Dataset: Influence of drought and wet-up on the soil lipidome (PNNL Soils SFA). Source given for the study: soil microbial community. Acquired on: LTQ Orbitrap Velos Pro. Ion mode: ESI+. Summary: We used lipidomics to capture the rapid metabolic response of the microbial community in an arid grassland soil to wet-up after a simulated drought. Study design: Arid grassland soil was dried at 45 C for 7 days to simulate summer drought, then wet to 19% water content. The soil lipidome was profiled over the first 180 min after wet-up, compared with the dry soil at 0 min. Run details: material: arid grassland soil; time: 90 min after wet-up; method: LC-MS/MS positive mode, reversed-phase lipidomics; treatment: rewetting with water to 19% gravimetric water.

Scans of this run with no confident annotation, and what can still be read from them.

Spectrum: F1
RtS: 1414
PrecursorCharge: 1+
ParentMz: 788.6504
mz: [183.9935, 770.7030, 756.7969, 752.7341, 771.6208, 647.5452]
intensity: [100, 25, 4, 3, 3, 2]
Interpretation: Tentative composition C45H91NO7P+. This scan alone may not settle the call.

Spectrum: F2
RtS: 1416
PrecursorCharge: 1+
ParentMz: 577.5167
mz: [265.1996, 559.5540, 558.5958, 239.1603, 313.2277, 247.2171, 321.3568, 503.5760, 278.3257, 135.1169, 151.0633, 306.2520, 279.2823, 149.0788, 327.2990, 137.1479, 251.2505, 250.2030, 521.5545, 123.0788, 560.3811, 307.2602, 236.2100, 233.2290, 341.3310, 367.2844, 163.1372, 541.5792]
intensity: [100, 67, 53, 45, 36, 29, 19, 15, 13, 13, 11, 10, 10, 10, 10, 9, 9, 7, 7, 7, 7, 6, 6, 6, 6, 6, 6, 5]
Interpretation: Tentative composition C37H69O4+. This scan alone may not settle the call.

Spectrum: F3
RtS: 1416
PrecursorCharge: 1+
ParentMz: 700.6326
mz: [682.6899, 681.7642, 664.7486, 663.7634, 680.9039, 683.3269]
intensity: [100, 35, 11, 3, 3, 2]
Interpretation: Ion formula C42H84NO6+; adduct and structure open. The selected precursor is its M+2 isotope peak.

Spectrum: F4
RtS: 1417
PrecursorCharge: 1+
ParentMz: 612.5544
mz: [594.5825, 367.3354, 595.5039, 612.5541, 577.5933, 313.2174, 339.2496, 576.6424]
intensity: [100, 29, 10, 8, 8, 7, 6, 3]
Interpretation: Tentative composition C37H74NO5+. Much of the strong signal is not assigned to this ion.

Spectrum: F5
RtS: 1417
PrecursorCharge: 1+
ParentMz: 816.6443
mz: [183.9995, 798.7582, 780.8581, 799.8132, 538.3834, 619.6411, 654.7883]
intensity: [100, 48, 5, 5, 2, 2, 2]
ion: ["C3H7NO6P+", null, null, null, null, null, null]
Interpretation: Tentative composition C46H91NO8P+. This scan alone may not settle the call. Estimated probability 0.70.

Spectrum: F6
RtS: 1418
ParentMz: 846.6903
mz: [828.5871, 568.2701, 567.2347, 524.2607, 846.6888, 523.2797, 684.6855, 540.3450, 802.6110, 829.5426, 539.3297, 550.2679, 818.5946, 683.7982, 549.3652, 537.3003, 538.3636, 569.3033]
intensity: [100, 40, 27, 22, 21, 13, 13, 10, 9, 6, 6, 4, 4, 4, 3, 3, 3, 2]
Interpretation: Tentative composition C48H97NO8P+. This scan alone may not settle the call. Much of the strong signal is not assigned to this ion.

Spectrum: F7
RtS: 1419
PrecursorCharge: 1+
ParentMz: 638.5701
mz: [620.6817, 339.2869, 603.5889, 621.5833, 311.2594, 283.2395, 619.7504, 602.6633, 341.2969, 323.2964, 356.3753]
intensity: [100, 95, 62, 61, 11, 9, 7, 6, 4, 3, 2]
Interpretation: Tentative composition C39H76NO5+. This scan alone may not settle the call. Much of the strong signal is not assigned to this ion.

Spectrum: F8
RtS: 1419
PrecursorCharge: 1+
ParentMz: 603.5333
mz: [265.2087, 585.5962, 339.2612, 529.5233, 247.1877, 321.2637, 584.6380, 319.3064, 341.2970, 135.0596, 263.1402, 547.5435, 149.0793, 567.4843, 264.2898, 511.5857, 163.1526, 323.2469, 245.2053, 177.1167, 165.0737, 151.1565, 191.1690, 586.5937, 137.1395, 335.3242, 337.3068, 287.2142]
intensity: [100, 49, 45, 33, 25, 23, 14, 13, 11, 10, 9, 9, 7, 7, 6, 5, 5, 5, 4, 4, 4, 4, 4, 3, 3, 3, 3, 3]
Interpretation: Tentative composition C39H71O4+.

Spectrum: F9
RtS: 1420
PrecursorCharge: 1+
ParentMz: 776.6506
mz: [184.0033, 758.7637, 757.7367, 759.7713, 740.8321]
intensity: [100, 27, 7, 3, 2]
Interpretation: Tentative composition C44H91NO7P+. This scan alone may not settle the call.

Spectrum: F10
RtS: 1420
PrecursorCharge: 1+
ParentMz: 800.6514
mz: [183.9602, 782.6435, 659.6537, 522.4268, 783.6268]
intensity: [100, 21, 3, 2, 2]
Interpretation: Tentative composition C46H91NO7P+. This scan alone may not settle the call. Much of the strong signal is not assigned to this ion.

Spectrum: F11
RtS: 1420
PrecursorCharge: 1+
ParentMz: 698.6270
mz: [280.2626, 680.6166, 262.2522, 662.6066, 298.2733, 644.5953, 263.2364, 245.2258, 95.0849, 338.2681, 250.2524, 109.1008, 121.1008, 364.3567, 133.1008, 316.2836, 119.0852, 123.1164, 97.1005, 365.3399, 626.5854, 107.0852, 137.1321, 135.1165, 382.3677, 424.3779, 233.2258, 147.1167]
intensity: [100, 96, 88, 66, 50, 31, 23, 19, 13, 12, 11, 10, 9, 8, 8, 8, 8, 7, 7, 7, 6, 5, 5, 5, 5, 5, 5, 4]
ion: ["C18H34NO+", "C42H82NO5+ (H2O lost)", "C18H32N+", "C42H80NO4+ (2 H2O lost)", "C18H36NO2+", "C42H78NO3+ (3 H2O lost)", "C18H31O+", "C18H29+", "C7H11+", "C20H36NO3+", "C17H32N+", "C8H13+", "C9H13+", "C24H46NO+", "C10H13+", "C18H38NO3+", "C9H11+", "C9H15+", "C7H13+", "C24H45O2+", "C42H76NO2+ (H8O4 lost)", "C8H11+", "C10H17+", "C10H15+", "C24H48NO2+", "C26H50NO3+", "C17H29+", "C11H15+"]
Interpretation: Ion C42H84NO6+, likely [M+H]+ of C42H83NO6; structure open. Likely class: Sphingolipids. Estimated probability 0.99.

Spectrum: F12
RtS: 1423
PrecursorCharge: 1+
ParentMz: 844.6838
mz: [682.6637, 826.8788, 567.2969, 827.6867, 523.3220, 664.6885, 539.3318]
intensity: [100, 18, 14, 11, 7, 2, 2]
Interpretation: Ion formula C48H94NO10+; adduct and structure open. This scan alone may not settle the call.

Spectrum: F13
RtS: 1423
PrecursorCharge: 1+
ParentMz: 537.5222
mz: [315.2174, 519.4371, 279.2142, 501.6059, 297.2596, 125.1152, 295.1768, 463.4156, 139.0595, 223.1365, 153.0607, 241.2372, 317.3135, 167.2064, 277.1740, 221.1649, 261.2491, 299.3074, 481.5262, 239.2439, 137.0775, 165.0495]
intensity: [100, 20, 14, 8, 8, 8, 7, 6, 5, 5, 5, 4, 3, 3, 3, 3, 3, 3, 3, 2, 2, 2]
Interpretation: Tentative composition C35H69O3+. This scan alone may not settle the call. Much of the strong signal is not assigned to this ion.

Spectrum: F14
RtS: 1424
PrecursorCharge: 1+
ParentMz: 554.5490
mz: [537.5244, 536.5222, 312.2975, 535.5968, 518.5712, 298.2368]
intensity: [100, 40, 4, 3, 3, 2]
ion: ["C35H69O3+ (NH3 lost)", null, null, null, null, null]
Interpretation: Tentative composition C35H72NO3+. Estimated probability 0.81.

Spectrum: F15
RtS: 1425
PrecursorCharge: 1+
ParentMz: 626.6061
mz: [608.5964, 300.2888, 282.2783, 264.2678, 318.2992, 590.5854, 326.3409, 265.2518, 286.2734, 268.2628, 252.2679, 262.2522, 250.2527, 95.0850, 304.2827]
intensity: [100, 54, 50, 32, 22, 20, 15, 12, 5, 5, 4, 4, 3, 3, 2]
ion: ["C39H78NO3+ (H2O lost)", "C18H38NO2+", "C18H36NO+", "C18H34N+", "C18H40NO3+", "C39H76NO2+ (2 H2O lost)", "C21H44NO+", "C18H33O+", "C17H36NO2+", "C17H34NO+", null, null, null, null, null]
Interpretation: Tentatively the lipid Cer 39:0;O3 (C39H79NO4, [M+H]+). Estimated probability 0.61.

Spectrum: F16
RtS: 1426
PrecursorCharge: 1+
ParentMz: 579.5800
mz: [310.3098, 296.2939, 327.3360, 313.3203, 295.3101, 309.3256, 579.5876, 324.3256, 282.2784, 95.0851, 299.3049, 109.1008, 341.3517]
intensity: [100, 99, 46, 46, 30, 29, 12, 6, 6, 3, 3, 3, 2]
ion: ["C20H40NO+", "C19H38NO+", "C20H43N2O+", "C19H41N2O+", "C19H39N2+", "C20H41N2+", null, "C21H42NO+", "C18H36NO+", null, null, null, null]
Interpretation: [M+H]+ of C37H74N2O2; probably N-[2-(heptadecanoylamino)ethyl]octadecanamide, CCCCCCCCCCCCCCCCCC(=O)NCCNC(=O)CCCCCCCCCCCCCCCC or a near isomer. Likely class: Fatty Acyls. Estimated probability 0.74.
Possible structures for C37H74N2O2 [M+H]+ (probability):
  N-[2-(heptadecanoylamino)ethyl]octadecanamide, CCCCCCCCCCCCCCCCCC(=O)NCCNC(=O)CCCCCCCCCCCCCCCC, p=74%
  not listed, p=26%

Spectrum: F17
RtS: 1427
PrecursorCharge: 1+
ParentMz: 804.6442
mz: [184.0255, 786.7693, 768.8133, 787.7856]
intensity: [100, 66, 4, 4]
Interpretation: Tentative composition C45H91NO8P+. This scan alone may not settle the call.

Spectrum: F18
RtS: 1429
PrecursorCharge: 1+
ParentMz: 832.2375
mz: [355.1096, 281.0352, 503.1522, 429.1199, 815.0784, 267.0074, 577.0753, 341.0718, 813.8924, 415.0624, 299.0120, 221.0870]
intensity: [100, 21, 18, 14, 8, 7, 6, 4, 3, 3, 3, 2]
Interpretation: Likely siloxane background ion. This scan alone may not settle the call. Estimated probability 0.93.

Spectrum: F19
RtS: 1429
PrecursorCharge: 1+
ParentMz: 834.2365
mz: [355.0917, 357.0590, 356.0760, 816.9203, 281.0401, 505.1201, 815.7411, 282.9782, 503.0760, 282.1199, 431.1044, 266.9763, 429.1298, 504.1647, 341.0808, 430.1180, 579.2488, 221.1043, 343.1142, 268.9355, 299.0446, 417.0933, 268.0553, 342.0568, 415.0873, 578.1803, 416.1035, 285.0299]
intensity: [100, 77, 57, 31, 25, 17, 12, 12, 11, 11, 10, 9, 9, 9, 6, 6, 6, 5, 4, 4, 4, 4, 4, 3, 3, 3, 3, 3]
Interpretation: Likely siloxane background ion. This scan alone may not settle the call. Estimated probability 0.93.
